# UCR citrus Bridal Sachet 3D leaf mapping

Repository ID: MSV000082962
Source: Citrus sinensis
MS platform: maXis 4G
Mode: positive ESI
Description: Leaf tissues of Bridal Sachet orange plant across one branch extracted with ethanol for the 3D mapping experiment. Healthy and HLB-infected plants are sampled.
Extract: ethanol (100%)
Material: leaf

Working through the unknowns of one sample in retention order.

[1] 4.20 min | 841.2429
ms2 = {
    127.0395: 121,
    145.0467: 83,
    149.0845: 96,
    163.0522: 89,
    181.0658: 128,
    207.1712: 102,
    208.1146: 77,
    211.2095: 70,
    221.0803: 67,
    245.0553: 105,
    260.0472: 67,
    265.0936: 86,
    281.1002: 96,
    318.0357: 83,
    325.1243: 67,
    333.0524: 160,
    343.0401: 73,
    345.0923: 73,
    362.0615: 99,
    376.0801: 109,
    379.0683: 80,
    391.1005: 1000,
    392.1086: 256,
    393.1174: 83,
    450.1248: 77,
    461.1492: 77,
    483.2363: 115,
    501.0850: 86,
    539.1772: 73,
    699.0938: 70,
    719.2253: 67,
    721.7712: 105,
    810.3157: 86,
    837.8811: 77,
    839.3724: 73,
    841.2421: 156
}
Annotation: Tentative composition C37H45O22+. A better scan would help confirm this. Confidence 0.77.
Fragment ions: 841.2421: precursor; 539.1772: C18H35O18+; 501.0850: C20H21O15+; 483.2363: C28H35O7+; 393.1174: C19H21O9+; 392.1086: C19H20O9+•; 391.1005: C19H19O9+; 379.0683: C10H19O15+; 345.0923: C18H17O7+; 343.0401: C17H11O8+; 325.1243: C16H21O7+; 281.1002: C14H17O6+; 221.0803: C12H13O4+; 163.0522: C13H7+; 127.0395: C6H7O3+

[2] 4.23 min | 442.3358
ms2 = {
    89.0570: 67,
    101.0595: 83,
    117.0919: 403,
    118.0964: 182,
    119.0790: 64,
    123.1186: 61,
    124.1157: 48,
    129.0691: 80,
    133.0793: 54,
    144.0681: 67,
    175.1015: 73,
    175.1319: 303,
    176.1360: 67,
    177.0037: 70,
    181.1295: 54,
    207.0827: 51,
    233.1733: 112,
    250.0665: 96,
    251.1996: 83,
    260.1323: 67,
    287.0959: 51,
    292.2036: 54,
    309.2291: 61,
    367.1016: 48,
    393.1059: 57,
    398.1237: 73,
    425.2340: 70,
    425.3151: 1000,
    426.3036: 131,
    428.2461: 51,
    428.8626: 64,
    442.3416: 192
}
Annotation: Tentative composition C21H48NO8+. This ion alone may not settle the call.

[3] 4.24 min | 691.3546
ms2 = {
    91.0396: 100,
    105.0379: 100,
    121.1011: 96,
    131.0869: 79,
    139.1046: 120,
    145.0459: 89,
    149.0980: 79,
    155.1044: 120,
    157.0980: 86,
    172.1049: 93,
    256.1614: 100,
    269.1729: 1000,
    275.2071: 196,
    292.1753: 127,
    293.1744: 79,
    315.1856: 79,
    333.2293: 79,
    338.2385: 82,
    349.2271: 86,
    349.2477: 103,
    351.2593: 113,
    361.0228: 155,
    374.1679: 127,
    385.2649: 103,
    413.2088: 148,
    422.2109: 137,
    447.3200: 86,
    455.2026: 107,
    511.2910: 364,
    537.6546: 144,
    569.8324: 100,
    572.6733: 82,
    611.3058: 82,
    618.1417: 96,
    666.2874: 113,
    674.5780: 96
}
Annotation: Mass differences fit C6H12O6 to 511.2910. By mass alone: 121.1011 C9H13+. Formula: undetermined. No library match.

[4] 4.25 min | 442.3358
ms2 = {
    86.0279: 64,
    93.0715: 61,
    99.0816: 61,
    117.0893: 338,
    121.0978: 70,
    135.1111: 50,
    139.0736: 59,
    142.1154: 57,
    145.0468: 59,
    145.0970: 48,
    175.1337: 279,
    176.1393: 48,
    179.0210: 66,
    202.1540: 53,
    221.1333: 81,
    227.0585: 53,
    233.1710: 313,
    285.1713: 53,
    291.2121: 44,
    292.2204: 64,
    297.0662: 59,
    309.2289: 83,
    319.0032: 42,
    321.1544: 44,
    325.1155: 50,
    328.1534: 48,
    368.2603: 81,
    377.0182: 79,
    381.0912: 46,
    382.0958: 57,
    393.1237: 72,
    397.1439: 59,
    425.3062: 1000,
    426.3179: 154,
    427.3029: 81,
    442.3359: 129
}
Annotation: Tentative composition C21H48NO8+. This ion alone may not settle the call. Confidence 0.61.
Fragment ions: 442.3359: precursor; 425.3062: C21H45O8+ (NH3 lost); 368.2603: C17H38NO7+ (C4H10O lost); 175.1337: C12H17N+•; 139.0736: C8H11O2+; 117.0893: C6H13O2+

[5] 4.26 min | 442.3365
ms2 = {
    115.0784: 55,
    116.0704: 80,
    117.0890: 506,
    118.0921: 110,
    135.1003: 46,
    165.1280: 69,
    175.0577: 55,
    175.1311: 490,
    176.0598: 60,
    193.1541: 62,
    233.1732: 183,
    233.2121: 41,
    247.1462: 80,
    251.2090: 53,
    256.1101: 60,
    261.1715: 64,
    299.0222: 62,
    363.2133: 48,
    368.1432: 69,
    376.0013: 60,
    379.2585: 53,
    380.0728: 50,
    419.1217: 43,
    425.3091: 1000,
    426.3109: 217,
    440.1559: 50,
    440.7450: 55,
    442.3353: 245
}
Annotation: Tentative composition C21H48NO8+. This ion alone may not settle the call. Confidence 0.71.
Fragment ions: 442.3353: precursor; 425.3091: C21H45O8+ (NH3 lost); 233.1732: C12H25O4+; 175.1311: C9H19O3+; 175.0577: C7H11O5+; 135.1003: C6H15O3+

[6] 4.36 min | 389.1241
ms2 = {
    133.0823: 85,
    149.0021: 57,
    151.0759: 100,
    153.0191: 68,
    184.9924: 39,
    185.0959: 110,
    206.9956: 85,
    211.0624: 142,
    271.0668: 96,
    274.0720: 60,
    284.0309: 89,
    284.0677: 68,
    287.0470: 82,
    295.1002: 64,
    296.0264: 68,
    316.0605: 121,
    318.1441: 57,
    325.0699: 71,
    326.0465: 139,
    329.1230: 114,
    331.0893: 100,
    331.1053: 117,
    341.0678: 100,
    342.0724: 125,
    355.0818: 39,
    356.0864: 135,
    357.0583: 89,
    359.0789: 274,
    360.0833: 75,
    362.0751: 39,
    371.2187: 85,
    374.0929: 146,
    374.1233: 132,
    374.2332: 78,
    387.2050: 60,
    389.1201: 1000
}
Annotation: Ion formula C20H21O8+; adduct and structure open. A better scan would help confirm this.

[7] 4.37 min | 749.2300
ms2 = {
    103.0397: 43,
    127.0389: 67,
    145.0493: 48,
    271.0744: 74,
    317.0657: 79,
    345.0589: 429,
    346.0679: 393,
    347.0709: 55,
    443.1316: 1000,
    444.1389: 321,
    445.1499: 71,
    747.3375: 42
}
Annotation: Tentative composition C35H41O18+. Confidence 0.81.
Fragment ions: 444.1389: C23H24O9+•; 443.1316: C23H23O9+; 346.0679: C17H14O8+•; 345.0589: C17H13O8+; 317.0657: C16H13O7+; 271.0744: C19H11O2+; 145.0493: C6H9O4+; 127.0389: C6H7O3+

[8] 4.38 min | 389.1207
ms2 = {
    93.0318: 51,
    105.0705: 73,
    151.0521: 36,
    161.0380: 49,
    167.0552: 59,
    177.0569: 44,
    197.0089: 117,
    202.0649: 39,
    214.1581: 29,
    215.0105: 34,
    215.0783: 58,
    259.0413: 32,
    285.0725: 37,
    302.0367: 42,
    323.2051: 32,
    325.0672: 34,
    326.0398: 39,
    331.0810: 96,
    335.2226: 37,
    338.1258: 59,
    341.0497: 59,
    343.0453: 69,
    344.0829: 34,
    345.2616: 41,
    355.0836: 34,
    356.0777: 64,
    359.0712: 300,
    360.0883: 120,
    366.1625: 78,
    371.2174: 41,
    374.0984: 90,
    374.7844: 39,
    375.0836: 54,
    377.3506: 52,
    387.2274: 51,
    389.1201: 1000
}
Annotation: Ion formula C20H21O8+; adduct and structure open. A better scan would help confirm this.

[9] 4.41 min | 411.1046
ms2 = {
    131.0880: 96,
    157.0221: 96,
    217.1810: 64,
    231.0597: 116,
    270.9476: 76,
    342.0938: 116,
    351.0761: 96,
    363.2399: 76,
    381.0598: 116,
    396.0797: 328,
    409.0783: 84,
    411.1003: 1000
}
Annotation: Tentative composition C20H20NaO8+. A better scan would help confirm this.

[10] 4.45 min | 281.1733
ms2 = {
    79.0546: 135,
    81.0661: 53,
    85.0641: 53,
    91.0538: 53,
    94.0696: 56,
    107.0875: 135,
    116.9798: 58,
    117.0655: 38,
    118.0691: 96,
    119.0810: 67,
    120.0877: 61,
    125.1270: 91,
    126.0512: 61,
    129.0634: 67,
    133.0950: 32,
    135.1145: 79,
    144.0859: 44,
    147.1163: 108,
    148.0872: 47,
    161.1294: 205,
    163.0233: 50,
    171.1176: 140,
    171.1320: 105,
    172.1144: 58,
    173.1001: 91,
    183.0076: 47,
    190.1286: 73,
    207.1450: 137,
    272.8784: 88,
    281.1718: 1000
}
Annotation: Likely formula C16H24O4 ([M+H]+, ion C16H25O4+).

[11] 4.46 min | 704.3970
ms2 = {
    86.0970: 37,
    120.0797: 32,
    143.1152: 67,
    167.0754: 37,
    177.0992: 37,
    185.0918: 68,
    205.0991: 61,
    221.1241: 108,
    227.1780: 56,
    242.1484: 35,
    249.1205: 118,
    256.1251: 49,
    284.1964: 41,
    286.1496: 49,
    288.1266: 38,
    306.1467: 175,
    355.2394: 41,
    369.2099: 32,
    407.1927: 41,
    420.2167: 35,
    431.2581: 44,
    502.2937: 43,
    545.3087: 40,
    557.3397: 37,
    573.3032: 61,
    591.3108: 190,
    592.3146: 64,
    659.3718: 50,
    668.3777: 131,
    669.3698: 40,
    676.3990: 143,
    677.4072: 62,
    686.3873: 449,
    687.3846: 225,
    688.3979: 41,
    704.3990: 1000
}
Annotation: Likely formula C34H53N7O9 ([M+H]+, ion C34H54N7O9+). Likely class: Carboxylic acids and derivatives. A better scan would help confirm this. Confidence 0.83.
Fragment ions: 704.3990: precursor; 686.3873: C34H52N7O8+ (H2O lost); 676.3990: C33H54N7O8+ (CO lost); 668.3777: C34H50N7O7+ (2 H2O lost); 659.3718: C33H51N6O8+ (CH3NO lost); 284.1964: C14H26N3O3+; 242.1484: C11H20N3O3+; 227.1780: C17H23+; 221.1241: C7H17N4O4+; 205.0991: C16H13+; 185.0918: C8H13N2O3+; 120.0797: C8H10N+; 86.0970: C5H12N+

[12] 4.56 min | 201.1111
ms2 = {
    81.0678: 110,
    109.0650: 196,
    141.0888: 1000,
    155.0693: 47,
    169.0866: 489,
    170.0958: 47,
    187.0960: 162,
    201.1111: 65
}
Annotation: Ion formula C10H17O4+; adduct and structure open. A better scan would help confirm this. Much of the strong signal is not assigned to this ion.

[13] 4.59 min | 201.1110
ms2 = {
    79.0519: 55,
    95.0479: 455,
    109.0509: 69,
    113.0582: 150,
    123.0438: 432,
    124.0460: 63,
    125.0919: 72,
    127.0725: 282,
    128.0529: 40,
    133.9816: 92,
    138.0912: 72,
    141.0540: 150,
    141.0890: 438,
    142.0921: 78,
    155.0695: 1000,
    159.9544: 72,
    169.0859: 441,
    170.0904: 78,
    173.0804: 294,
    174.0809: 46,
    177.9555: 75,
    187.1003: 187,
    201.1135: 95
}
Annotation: Likely formula C10H16O4 ([M+H]+, ion C10H17O4+). Confidence 0.84.
Fragment ions: 173.0804: C8H13O4+ (C2H4 lost); 169.0859: C9H13O3+ (CH4O lost); 155.0695: C8H11O3+ (C2H6O lost); 141.0890: C8H13O2+ (C2H4O2 lost); 141.0540: C7H9O3+ (C3H8O lost); 123.0438: C7H7O2+ (C3H10O2 lost); 113.0582: C6H9O2+ (C4H8O2 lost); 95.0479: C6H7O+ (C4H10O3 lost)

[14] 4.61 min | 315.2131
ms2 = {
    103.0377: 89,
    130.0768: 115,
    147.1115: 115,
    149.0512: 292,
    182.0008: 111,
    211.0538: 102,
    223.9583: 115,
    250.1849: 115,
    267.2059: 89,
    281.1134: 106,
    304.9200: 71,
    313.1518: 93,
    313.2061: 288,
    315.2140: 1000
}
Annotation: Tentative composition C15H32NaO5+. This ion alone may not settle the call.

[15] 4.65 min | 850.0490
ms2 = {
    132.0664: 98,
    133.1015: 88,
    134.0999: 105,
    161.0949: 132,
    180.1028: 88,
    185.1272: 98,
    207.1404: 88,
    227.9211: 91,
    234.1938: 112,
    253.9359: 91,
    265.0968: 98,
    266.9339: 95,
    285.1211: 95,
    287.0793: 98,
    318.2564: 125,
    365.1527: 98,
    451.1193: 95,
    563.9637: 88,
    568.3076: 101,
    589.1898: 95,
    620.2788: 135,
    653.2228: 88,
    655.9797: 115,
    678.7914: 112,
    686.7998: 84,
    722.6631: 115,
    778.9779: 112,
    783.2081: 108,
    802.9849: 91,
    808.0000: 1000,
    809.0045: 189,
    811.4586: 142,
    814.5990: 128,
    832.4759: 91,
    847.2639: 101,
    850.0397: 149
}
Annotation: Mass differences fit C3H6 to 808.0000. By mass alone: 133.1015 C10H13+. Formula: undetermined. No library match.

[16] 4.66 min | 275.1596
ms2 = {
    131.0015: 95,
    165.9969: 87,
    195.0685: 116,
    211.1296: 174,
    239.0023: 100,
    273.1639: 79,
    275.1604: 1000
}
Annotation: Tentative composition C15H24NaO3+. This ion alone may not settle the call.
